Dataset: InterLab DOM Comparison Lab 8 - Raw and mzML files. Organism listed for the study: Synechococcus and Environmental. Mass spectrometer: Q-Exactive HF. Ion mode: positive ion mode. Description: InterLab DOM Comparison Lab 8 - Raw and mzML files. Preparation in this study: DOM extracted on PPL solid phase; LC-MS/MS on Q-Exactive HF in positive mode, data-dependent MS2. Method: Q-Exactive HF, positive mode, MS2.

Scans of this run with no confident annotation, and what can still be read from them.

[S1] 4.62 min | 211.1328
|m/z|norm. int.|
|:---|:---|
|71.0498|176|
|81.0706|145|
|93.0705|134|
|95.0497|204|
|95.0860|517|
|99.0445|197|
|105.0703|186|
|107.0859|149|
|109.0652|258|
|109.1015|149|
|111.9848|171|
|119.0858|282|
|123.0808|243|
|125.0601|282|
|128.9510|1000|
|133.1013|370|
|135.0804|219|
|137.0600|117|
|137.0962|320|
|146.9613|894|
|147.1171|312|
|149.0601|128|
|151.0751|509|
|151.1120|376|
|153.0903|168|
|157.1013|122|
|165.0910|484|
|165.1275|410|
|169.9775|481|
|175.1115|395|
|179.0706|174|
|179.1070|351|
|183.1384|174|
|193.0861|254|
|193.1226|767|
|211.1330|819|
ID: Likely formula C12H18O3 ([M+H]+, ion C12H19O3+). Confidence 0.85.
Candidates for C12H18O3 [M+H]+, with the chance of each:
Jasmonic acid, CCC=CCC1C(=O)CCC1CC(=O)O 0.17
none of these 0.83
Assigned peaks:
71.0498 C4H7O+
81.0706 C6H9+
93.0705 C7H9+
95.0497 C6H7O+
95.0860 C7H11+
99.0445 C5H7O2+
105.0703 C8H9+
107.0859 C8H11+
109.0652 C7H9O+
109.1015 C8H13+
119.0858 C9H11+ (loss of C3H8O3)
123.0808 C8H11O+ (loss of C4H8O2)
125.0601 C7H9O2+ (loss of C5H10O)
133.1013 C10H13+ (loss of C2H6O3)
135.0804 C9H11O+ (loss of C3H8O2)
137.0600 C8H9O2+ (loss of C4H10O)
137.0962 C9H13O+ (loss of C3H6O2)
147.1171 C11H15+ (loss of CH2O2 + H2O)
149.0601 C9H9O2+ (loss of C3H10O)
151.0751 C9H11O2+ (loss of C3H8O)
151.1120 C10H15O+ (loss of C2H4O2)
153.0903 C9H13O2+ (loss of C3H6O)
157.1013 C12H13+ (loss of 3 H2O)
165.0910 C10H13O2+ (loss of C2H6O)
165.1275 C11H17O+ (loss of CH2O2)
175.1115 C12H15O+ (loss of 2 H2O)
179.1070 C11H15O2+ (loss of CH4O)
183.1384 C11H19O2+ (loss of CO)
193.1226 C12H17O2+ (loss of H2O)
211.1330 precursor

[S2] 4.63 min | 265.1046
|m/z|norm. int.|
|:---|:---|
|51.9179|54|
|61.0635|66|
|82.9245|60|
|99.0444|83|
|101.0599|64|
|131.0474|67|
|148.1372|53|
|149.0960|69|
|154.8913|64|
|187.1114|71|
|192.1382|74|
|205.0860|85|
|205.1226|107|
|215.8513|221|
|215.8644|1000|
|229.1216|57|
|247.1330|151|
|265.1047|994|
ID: Ion formula probably C12H18NaO5+. Another ion of the same compound would help confirm this.

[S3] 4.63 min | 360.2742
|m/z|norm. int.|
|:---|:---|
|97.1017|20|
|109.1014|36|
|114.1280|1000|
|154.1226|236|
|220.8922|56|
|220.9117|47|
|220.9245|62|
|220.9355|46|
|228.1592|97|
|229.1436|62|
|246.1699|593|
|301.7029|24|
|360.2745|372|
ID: Likely formula C19H37NO5 ([M+H]+, ion C19H38NO5+). Confidence 0.83.
Assigned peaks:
114.1280 C7H16N+
154.1226 C9H16NO+
228.1592 C12H22NO3+
229.1436 C12H21O4+
246.1699 C12H24NO4+
360.2745 precursor

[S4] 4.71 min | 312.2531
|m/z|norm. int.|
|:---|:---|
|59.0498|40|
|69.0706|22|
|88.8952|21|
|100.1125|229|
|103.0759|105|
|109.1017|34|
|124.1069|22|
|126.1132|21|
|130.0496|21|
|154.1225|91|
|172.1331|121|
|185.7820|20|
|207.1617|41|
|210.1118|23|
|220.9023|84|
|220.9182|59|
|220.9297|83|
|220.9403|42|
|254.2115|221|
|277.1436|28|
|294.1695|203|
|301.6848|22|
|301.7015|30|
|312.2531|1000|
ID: Ion formula probably C18H34NO3+. Confidence 0.64.
Assigned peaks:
59.0498 C3H7O+
69.0706 C5H9+
100.1125 C6H14N+
103.0759 C5H11O2+
109.1017 C8H13+
130.0496 C5H8NO3+
154.1225 C9H16NO+
172.1331 C9H18NO2+
207.1617 C13H21NO+•
254.2115 C15H28NO2+ (loss of C3H6O)
312.2531 precursor

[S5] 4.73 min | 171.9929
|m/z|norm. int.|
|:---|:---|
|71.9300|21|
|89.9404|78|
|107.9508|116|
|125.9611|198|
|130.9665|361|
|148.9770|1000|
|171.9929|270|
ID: Reads as inorganic or metal-containing ion. Confidence 0.80.

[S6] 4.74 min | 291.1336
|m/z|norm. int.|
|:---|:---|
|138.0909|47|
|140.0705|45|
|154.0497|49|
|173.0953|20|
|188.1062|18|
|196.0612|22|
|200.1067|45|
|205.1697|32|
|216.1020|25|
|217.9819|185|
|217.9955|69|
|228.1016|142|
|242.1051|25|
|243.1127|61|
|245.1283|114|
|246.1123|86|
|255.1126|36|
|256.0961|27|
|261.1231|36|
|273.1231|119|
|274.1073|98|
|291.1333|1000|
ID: Likely formula C15H18N2O4 ([M+H]+, ion C15H19N2O4+). Confidence 0.76.
Assigned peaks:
138.0909 C8H12NO+
140.0705 C7H10NO2+
154.0497 C7H8NO3+
196.0612 C9H10NO4+ (loss of C6H9N)
200.1067 C13H14NO+ (loss of C2H5NO3)
216.1020 C13H14NO2+ (loss of C2H5NO2)
228.1016 C14H14NO2+ (loss of CH5NO2)
242.1051 C14H14N2O2+•
243.1127 C14H15N2O2+ (loss of CH4O2)
245.1283 C14H17N2O2+ (loss of CH2O2)
246.1123 C14H16NO3+ (loss of CH3NO)
255.1126 C15H15N2O2+ (loss of 2 H2O)
261.1231 C14H17N2O3+ (loss of CH2O)
273.1231 C15H17N2O3+ (loss of H2O)
274.1073 C15H16NO4+ (loss of NH3)
291.1333 precursor

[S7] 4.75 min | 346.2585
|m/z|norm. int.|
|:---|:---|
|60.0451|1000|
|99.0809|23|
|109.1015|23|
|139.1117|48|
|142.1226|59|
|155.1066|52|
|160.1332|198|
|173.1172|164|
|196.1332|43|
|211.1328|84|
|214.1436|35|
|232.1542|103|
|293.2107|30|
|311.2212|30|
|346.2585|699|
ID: Ion formula probably C18H36NO5+. A better scan would help confirm this. Confidence 0.81.
Assigned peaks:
60.0451 C2H6NO+
139.1117 C9H15O+
142.1226 C8H16NO+
155.1066 C9H15O2+
160.1332 C8H18NO2+
173.1172 C9H17O3+
232.1542 C11H22NO4+
346.2585 precursor

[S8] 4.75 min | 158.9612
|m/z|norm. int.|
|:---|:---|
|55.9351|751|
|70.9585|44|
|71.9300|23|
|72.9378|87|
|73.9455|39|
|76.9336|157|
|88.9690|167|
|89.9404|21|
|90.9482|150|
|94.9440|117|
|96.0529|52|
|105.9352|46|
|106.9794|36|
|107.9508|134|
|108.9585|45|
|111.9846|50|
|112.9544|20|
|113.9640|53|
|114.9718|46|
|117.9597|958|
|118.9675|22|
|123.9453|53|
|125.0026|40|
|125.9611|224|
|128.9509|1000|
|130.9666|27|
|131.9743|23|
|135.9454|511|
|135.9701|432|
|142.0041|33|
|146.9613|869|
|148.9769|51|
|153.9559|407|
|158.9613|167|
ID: Reads as inorganic or metal-containing ion. Confidence 0.80.

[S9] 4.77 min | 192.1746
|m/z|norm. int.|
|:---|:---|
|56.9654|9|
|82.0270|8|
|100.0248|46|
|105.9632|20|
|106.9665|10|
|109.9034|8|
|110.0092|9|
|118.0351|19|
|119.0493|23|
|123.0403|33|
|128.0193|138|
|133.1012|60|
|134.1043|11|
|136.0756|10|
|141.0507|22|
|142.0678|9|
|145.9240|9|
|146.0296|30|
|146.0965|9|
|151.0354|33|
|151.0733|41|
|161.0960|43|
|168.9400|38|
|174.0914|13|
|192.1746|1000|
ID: Ion formula probably C13H22N+. A better scan would help confirm this.

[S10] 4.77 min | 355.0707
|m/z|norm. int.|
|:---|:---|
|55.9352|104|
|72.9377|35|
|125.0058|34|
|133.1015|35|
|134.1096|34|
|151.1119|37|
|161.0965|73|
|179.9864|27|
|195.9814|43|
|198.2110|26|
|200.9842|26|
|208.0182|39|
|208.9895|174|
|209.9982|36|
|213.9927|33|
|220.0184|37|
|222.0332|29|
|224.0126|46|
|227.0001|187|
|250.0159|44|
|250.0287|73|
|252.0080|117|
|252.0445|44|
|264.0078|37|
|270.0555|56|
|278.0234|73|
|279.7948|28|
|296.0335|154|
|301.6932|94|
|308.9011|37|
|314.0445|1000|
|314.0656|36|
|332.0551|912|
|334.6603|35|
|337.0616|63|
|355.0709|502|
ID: Likely iron adduct ion: FeC14H21NO6+. Confidence 0.56.

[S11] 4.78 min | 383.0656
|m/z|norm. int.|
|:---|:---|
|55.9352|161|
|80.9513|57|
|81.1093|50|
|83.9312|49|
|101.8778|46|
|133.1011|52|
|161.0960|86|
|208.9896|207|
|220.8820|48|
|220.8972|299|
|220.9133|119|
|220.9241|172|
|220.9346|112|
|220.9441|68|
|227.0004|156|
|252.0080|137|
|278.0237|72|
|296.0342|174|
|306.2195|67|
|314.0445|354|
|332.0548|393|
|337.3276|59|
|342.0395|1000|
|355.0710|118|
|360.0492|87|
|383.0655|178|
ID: Formula candidates: C14H15N4O7S+ (59% of fragment height). Neutral losses: CO to 355.0710. Fragments with one fitting formula: 161.0960 C11H13O+, 133.1011 C10H13+.

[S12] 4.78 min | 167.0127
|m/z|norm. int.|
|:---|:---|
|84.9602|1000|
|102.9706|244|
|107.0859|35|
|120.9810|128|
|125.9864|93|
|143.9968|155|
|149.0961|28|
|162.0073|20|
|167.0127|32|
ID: Reads as inorganic or metal-containing ion. Confidence 0.80.

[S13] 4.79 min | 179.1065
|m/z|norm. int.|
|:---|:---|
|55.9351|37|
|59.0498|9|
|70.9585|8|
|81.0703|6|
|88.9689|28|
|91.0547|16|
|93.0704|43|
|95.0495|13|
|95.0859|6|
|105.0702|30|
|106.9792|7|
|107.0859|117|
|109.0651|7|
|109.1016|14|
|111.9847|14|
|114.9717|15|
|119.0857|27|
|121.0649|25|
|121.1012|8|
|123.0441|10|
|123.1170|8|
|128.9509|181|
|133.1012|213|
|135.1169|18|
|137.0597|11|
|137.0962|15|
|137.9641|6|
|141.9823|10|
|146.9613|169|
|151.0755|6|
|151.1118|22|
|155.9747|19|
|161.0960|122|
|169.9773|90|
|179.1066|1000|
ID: Likely formula C11H14O2 ([M+H]+, ion C11H15O2+). Confidence 0.74.
Assigned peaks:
59.0498 C3H7O+
91.0547 C7H7+ (loss of C4H8O2)
93.0704 C7H9+ (loss of C4H6O2)
95.0495 C6H7O+ (loss of C5H8O)
105.0702 C8H9+ (loss of C3H6O2)
107.0859 C8H11+ (loss of C3H4O2)
109.1016 C8H13+ (loss of C3H2O2)
119.0857 C9H11+ (loss of C2H4O2)
121.0649 C8H9O+ (loss of C3H6O)
123.0441 C7H7O2+ (loss of C4H8)
133.1012 C10H13+ (loss of CH2O2)
135.1169 C10H15+ (loss of CO2)
137.0597 C8H9O2+ (loss of C3H6)
137.0962 C9H13O+ (loss of C2H2O)
151.1118 C10H15O+ (loss of CO)
161.0960 C11H13O+ (loss of H2O)
179.1066 precursor

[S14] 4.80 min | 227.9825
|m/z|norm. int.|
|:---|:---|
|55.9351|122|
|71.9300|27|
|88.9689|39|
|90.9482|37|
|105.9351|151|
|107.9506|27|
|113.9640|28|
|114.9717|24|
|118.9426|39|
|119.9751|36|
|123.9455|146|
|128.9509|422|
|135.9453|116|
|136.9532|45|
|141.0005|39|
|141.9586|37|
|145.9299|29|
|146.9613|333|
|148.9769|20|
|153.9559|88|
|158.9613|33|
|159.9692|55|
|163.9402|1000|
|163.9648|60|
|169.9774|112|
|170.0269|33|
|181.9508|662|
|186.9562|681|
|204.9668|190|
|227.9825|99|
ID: Reads as inorganic or metal-containing ion. Confidence 0.80.

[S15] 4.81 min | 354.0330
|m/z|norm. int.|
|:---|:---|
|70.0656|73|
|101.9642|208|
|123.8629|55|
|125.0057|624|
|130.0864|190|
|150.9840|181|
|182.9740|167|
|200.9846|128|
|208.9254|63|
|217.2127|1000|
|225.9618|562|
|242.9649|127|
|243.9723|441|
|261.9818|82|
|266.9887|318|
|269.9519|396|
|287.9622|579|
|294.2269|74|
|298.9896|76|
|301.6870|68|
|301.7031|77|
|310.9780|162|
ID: Reads as inorganic or metal-containing ion. Confidence 0.80.

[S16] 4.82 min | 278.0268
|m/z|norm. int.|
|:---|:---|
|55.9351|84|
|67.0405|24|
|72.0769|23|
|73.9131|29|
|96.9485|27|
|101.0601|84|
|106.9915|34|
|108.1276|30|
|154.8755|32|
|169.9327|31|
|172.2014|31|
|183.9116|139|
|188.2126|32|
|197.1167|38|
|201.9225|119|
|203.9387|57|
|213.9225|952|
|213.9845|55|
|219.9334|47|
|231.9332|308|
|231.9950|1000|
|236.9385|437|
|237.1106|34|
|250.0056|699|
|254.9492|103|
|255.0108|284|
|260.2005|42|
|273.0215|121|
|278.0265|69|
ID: Reads as metal adduct ion. Confidence 0.59.
